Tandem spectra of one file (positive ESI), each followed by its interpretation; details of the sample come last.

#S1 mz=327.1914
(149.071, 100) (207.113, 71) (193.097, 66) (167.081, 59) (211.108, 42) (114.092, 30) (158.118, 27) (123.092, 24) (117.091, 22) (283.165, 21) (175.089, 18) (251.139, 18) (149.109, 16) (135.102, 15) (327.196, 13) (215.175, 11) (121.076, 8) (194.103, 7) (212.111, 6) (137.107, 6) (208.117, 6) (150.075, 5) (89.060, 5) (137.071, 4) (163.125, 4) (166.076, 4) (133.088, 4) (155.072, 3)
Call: Formula candidates: C16H27N2O5+ 0.34. By mass alone: 135.102 C6H15O3+, 89.060 C4H9O2+. Retention 2.2 min.

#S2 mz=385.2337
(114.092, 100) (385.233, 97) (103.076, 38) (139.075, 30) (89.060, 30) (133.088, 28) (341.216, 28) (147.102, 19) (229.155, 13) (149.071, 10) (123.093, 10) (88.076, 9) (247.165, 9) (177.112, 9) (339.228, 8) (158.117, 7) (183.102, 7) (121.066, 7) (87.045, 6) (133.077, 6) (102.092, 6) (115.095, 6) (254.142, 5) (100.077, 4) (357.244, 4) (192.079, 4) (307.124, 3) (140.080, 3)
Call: Fragment formulas: 114.092 C6H12NO+, 103.076 C5H11O2+. C19H33N2O6+; most likely C19H32N2O6 as [M+H]+. No structure assigned. (p = 0.80). Retention 2.2 min.

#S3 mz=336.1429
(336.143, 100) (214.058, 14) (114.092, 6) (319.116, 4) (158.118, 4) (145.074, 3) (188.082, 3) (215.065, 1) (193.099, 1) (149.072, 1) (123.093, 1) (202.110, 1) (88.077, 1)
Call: Assigned ions: 214.058 C9H9N3NaO2+, 114.092 C6H12NO+. C16H19N5NaO2+; most likely C16H19N5O2 as [M+Na]+. No structure assigned. (p = 0.88). Retention 2.2 min.

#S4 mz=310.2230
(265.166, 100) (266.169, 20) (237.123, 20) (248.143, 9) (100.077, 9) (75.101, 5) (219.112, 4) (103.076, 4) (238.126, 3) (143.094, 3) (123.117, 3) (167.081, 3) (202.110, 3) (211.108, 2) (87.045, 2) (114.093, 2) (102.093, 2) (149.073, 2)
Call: Formula candidates: C14H32NO6+ 0.24; C18H32NOS+ 0.09. Precursor loses C2H7N to 265.166. Retention 2.2 min.

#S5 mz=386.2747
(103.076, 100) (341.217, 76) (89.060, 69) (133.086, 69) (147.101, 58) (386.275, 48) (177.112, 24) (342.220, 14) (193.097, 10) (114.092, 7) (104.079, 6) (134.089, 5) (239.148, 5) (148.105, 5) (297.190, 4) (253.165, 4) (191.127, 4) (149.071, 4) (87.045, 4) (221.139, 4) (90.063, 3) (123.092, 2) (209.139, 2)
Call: Fragment formulas: 341.217 C15H33O8+, 103.076 C5H11O2+, 89.060 C4H9O2+. Best ion formula, uncertain: C17H40NO8+. (p = 0.59). Retention 2.2 min.

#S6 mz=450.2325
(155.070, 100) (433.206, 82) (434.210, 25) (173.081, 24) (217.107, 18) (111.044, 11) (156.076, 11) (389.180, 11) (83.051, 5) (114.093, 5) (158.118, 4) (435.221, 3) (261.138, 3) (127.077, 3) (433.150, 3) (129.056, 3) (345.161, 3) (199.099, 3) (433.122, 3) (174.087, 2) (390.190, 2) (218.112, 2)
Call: Main product ions: 433.206 C20H33O10+, 389.180 C18H29O9+, 217.107 C10H17O5+, 111.044 C6H7O2+. Likely 1,4,7,14,17,20-hexaoxacyclohexacosane-8,13,21,26-tetrone, O=C1CCCCC(=O)OCCOCCOC(=O)CCCCC(=O)OCCOCCO1 (C20H32O10, [M+NH4]+). Class: Carboxylic acids and derivatives. (p = 0.74). Retention 2.3 min.
Candidates for C20H32O10 [M+NH4]+, with the chance of each: 74% 1,4,7,14,17,20-hexaoxacyclohexacosane-8,13,21,26-tetrone, O=C1CCCCC(=O)OCCOCCOC(=O)CCCCC(=O)OCCOCCO1; 26% something else

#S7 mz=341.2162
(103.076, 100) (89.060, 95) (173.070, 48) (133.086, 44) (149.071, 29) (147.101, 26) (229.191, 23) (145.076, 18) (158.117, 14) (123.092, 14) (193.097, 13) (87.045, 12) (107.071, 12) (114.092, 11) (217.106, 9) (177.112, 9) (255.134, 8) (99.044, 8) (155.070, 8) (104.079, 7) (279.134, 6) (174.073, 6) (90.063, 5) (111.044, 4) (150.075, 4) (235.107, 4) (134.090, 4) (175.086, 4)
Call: Main product ions: 133.086 C6H13O3+, 103.076 C5H11O2+, 89.060 C4H9O2+. [M+H]+ of C15H32O8; a weak lead is COCCOCCOCCOCCOCCOCCOCCO or something close to it. (p = 0.51). Retention 2.3 min.
Candidates for C15H32O8 [M+H]+, with the chance of each: 35% COCCOCCOCCOCCOCCOCCOCCO; 65% something else

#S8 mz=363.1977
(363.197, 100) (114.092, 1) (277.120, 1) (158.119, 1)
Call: Best ion formula, uncertain: C15H32NaO8+. Another ion of the same compound would help confirm this. Retention 2.3 min.

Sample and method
Species: Homo sapiens
MS platform: Q Exactive
Study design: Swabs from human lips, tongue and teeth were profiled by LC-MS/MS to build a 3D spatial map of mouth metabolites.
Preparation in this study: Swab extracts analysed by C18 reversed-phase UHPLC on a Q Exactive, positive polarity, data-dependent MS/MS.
Material: mouth swab
Method: C18 RP-UHPLC, Q Exactive, positive mode
Data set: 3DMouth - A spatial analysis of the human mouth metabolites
